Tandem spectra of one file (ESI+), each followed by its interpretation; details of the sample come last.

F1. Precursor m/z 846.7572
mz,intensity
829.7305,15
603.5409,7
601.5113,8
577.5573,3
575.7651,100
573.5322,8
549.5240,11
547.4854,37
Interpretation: Ion formula probably C53H100NO6+. Some main peaks are unassigned, so the spectrum may be mixed. tR 27.4 min.

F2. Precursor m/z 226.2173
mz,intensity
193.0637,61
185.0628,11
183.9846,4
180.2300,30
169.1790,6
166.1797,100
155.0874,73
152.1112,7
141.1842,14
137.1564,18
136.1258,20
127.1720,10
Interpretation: Ion formula probably C14H28NO+. A better scan would help confirm this. Some main peaks are unassigned, so the spectrum may be mixed. tR 27.4 min.

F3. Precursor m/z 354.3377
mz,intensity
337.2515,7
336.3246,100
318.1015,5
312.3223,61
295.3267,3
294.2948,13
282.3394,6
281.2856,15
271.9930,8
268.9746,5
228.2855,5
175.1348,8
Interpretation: Ion formula probably C22H44NO2+. tR 27.4 min.

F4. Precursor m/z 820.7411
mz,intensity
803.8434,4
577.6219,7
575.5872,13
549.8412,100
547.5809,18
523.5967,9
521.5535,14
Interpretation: Composition C51H98NO6+; not identified further. A better scan would help confirm this. Some main peaks are unassigned, so the spectrum may be mixed. tR 27.4 min.

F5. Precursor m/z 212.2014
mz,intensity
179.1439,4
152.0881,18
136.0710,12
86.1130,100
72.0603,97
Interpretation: Composition C13H26NO+; not identified further. A better scan would help confirm this. Some main peaks are unassigned, so the spectrum may be mixed. tR 27.4 min.

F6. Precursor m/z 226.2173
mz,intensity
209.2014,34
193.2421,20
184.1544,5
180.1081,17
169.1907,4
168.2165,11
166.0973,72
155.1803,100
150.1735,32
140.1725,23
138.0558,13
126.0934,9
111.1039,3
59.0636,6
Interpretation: Ion formula probably C14H28NO+. A better scan would help confirm this. Some main peaks are unassigned, so the spectrum may be mixed. tR 27.6 min.

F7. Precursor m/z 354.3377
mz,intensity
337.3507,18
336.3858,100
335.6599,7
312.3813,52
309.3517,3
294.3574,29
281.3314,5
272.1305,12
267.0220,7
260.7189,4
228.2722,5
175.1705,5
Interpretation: Ion formula probably C22H44NO2+. Some main peaks are unassigned, so the spectrum may be mixed. tR 27.6 min.

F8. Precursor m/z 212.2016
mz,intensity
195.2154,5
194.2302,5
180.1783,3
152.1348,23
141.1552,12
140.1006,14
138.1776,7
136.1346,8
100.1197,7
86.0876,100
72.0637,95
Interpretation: Ion formula probably C13H26NO+. Some main peaks are unassigned, so the spectrum may be mixed. tR 27.6 min.

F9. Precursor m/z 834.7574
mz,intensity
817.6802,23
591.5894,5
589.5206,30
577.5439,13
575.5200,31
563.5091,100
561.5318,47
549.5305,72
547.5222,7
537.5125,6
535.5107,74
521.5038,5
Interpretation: Ion formula probably C52H100NO6+. tR 27.6 min.

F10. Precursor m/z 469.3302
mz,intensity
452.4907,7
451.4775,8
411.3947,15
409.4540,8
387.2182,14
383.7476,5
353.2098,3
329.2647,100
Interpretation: Ion formula probably C28H46NaO4+. A better scan would help confirm this. tR 27.6 min.

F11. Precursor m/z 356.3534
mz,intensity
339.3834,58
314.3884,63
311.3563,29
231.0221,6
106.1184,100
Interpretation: Composition C22H46NO2+; not identified further. Some main peaks are unassigned, so the spectrum may be mixed. tR 27.6 min.

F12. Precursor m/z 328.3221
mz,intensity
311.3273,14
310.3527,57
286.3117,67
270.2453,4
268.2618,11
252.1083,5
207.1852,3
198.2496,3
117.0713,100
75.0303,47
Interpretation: Composition C20H42NO2+; not identified further. tR 27.6 min.

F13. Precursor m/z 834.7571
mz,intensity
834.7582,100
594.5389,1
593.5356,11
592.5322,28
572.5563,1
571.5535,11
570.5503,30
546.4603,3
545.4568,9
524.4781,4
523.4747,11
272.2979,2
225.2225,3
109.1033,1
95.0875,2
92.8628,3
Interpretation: Ion formula probably C52H100NO6+. A better scan would help confirm this. tR 27.8 min.

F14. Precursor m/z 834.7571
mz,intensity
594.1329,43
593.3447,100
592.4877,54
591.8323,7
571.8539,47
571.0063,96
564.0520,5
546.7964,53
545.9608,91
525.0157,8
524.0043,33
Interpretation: Ion formula probably C52H100NO6+. Some main peaks are unassigned, so the spectrum may be mixed. tR 27.8 min.

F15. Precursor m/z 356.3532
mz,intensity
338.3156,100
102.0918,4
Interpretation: Ion formula probably C22H46NO2+. tR 27.8 min.

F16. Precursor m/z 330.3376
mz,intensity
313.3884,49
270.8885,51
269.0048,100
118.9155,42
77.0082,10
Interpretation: Ion formula probably C20H44NO2+. Some main peaks are unassigned, so the spectrum may be mixed. tR 27.8 min.

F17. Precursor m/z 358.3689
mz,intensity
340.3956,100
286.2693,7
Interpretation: Ion formula probably C22H48NO2+. tR 27.8 min.

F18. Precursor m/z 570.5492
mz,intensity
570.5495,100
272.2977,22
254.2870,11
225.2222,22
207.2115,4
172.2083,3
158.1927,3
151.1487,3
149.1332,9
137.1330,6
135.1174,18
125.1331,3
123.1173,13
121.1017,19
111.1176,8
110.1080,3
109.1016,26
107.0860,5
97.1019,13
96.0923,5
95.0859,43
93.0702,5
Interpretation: Low-mass fragments fit 151.1487 C11H19+, 149.1332 C11H17+, 137.1330 C10H17+, 135.1174 C10H15+, 125.1331 C9H17+, 123.1173 C9H15+, 121.1017 C9H13+, 111.1176 C8H15+, 109.1016 C8H13+, 107.0860 C8H11+, 97.1019 C7H13+, 95.0859 C7H11+, 93.0702 C7H9+. No confident formula. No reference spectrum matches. tR 27.8 min.

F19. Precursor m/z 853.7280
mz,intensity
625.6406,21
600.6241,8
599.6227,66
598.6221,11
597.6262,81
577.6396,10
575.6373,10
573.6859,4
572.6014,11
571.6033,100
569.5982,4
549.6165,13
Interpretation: Composition C53H98NaO6+; not identified further. A better scan would help confirm this. tR 27.9 min.

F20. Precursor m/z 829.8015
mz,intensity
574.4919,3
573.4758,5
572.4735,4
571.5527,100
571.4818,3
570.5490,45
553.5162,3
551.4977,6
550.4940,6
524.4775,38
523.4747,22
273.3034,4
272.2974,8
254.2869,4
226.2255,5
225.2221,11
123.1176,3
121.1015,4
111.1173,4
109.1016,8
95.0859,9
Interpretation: Low-mass fragments fit 109.1016 C8H13+, 95.0859 C7H11+. No confident formula. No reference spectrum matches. tR 27.9 min.

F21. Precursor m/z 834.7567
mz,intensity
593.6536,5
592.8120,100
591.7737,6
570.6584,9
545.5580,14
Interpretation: Ion formula probably C52H100NO6+. A better scan would help confirm this. Some main peaks are unassigned, so the spectrum may be mixed. tR 27.9 min.

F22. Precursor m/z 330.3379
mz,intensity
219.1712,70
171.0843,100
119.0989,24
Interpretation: Ion formula probably C20H44NO2+. Some main peaks are unassigned, so the spectrum may be mixed. tR 28.0 min.

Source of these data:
Source: Homo sapiens
Acquired on: LTQ Orbitrap Velos
Run details: material: cells; time: 48 h; treatment: viral protein NSP9 plasmid; strain: HEK293T
Data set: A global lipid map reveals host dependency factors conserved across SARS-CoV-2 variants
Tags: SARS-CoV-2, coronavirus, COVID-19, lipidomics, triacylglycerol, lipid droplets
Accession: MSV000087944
